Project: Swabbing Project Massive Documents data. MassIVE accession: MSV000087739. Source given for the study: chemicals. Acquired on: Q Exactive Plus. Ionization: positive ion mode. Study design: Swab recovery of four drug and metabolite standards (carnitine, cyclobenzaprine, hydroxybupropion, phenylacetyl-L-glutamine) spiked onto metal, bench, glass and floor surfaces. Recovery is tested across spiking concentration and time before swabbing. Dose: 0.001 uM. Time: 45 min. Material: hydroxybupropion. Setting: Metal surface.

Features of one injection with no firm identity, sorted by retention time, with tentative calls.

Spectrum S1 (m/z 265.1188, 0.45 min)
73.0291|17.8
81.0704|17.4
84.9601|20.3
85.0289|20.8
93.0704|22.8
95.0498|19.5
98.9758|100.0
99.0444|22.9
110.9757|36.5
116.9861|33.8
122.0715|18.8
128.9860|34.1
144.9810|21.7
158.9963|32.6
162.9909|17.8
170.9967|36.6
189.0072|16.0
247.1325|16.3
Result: Composition C13H17N2O4+; not identified further. A better scan would help confirm this.

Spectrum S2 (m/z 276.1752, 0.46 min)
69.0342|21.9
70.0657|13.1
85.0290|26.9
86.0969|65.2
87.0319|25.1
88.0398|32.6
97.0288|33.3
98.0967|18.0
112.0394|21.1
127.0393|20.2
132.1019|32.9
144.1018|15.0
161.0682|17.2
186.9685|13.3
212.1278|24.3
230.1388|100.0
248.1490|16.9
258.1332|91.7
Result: Likely inorganic or metal-containing ion. A better scan would help confirm this.

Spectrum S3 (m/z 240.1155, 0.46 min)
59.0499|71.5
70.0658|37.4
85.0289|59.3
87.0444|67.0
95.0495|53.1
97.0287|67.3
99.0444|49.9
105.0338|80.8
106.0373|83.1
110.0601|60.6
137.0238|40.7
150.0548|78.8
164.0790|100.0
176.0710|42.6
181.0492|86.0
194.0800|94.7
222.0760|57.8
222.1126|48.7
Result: Likely metal adduct ion. A better scan would help confirm this.

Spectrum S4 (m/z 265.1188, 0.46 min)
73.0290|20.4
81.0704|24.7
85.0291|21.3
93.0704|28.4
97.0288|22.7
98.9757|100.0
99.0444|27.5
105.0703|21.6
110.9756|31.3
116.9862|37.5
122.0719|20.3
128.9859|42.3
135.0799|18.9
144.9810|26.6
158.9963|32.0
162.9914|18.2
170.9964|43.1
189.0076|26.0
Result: Composition C13H17N2O4+; not identified further. A better scan would help confirm this.

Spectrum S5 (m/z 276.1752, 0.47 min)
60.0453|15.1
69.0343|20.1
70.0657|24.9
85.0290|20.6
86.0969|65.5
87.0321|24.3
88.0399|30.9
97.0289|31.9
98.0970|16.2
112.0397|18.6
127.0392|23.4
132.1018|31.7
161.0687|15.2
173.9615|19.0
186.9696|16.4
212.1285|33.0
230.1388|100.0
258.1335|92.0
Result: Likely inorganic or metal-containing ion. A better scan would help confirm this.

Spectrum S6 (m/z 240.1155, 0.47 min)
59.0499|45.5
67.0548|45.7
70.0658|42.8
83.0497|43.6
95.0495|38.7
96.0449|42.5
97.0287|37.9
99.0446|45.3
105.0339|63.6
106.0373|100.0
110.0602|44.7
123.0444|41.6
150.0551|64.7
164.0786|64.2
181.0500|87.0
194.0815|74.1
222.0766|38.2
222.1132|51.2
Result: Likely metal adduct ion. A better scan would help confirm this.

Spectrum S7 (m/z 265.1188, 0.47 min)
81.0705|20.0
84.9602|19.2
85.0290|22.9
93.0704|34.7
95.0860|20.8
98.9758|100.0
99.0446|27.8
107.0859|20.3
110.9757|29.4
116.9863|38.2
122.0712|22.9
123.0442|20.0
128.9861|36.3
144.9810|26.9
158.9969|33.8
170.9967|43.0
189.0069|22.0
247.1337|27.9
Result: Composition C13H17N2O4+; not identified further. A better scan would help confirm this.

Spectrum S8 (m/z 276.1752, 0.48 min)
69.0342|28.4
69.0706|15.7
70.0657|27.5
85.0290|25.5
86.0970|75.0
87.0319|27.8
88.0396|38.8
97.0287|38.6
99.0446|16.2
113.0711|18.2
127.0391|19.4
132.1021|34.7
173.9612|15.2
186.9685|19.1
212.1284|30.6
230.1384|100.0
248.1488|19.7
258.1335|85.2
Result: Likely inorganic or metal-containing ion. A better scan would help confirm this.

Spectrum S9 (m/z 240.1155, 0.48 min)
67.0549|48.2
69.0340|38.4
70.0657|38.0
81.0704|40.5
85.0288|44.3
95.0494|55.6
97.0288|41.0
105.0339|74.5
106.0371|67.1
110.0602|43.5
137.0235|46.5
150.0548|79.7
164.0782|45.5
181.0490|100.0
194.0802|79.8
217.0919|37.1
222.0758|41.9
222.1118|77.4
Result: Likely metal adduct ion. A better scan would help confirm this.

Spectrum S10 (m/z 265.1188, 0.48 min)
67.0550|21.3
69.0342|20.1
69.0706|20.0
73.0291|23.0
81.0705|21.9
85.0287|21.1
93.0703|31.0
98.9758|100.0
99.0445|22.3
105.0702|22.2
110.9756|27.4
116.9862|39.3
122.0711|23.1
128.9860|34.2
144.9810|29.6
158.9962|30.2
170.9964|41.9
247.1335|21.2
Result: Composition C13H17N2O4+; not identified further. A better scan would help confirm this.

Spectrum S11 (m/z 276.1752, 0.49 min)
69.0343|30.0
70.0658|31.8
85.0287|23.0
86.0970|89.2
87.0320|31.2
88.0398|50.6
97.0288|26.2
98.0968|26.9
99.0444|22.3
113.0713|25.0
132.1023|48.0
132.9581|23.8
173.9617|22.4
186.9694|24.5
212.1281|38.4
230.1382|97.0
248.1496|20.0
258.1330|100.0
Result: Likely inorganic or metal-containing ion. A better scan would help confirm this.

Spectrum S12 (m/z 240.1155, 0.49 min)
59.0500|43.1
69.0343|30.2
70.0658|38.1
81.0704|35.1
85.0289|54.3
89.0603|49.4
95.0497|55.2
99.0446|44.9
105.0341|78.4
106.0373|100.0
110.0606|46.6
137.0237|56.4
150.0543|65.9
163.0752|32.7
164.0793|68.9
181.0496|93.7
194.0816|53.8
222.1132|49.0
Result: By mass alone: 95.0497 C6H7O+, 81.0704 C6H9+, 70.0658 C4H8N+, 69.0343 C4H5O+, 59.0500 C3H7O+. Commonly read as 70.0658 (proline immonium), though other structures fit.

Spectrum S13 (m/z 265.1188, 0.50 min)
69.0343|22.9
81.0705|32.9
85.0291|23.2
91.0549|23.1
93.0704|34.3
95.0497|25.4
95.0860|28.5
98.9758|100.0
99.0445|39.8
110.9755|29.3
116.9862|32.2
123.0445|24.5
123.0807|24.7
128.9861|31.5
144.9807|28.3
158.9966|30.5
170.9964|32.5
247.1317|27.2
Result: Composition C13H17N2O4+; not identified further. A better scan would help confirm this.

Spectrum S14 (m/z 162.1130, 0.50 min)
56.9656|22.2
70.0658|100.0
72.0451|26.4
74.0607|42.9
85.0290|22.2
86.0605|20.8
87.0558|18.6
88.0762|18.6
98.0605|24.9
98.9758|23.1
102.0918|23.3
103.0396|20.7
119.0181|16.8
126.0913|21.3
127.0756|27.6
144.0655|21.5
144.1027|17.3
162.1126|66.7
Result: Losses from the precursor: H2O + NH3 to 127.0756, 2 H2O to 126.0913, C3H9N to 103.0396, C2H4O2 to 102.0918. Composition C7H16NO3+; not identified further. A better scan would help confirm this.

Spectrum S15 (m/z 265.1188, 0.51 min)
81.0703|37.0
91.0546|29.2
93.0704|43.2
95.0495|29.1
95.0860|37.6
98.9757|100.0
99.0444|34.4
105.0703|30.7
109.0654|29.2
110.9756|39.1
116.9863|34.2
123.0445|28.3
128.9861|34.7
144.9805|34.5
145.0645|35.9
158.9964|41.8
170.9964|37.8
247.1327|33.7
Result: Composition C13H17N2O4+; not identified further. A better scan would help confirm this.
